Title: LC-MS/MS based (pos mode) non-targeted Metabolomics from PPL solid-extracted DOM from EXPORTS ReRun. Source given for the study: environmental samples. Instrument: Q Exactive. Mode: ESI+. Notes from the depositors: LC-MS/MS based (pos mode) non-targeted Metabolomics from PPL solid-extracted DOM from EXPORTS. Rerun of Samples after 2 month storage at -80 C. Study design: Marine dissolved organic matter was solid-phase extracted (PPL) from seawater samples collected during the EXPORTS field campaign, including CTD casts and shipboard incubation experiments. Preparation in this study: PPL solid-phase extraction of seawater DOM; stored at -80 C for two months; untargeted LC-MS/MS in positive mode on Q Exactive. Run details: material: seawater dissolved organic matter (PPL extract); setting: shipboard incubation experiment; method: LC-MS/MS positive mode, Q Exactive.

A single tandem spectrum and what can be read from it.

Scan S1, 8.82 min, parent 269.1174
55.055 7 C4H7+
57.071 16 C4H9+
67.055 6 C5H7+
69.070 11 C5H9+
71.086 6 C5H11+
81.070 10 C6H9+
93.070 6 C7H9+
95.086 15 C7H11+
107.086 9 C8H11+
109.101 16
117.991 6
119.987 7
121.101 6 C9H13+
123.117 7
136.001 7
181.101 5 C14H13+ (loss of C3H4O3)
194.073 61 C14H10O+•
195.081 10 C14H11O+ (loss of C3H6O2)
195.116 5
209.133 7
213.091 12 C14H13O2+ (loss of C3H4O)
217.029 39
223.112 100 C16H15O+ (loss of CH2O2)
223.137 6
223.148 7
251.006 13
251.107 25 C17H15O2+ (loss of H2O)
269.119 7 C17H17O3+ precursor
Assignment: Likely formula C17H16O3 ([M+H]+, ion C17H17O3+). (p = 0.84).
Possible structures for C17H16O3 [M+H]+ (probability): 2-(5,6-dihydrobenzo[b][1]benzoxepin-3-yl)propanoic acid, CC(C(=O)O)c1ccc2c(c1)CCc1ccccc1O2 0.19; none of these 0.81
